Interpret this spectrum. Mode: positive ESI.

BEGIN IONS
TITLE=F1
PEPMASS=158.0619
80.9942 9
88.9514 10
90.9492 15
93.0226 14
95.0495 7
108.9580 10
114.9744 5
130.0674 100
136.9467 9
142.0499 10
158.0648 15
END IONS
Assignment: Best ion formula, uncertain: C10H8NO+. It comes off at 1.8 min.
Fragment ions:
- 130.0674 = C9H8N+ (loss of CO)
Structure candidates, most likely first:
- Indole-3-acetic acid, O=C(O)Cc1c[nH]c2ccccc12 as [M+H-H2O]+ 18%
- 1,1a-dihydrocyclopropa[c]quinolin-2-one, O=C1N=c2ccccc2=C2CC12 as [M+H]+ 4%
- none of these 78%

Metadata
Organism or sample type: Mus musculus
Mass spectrometer: maXis
Sample: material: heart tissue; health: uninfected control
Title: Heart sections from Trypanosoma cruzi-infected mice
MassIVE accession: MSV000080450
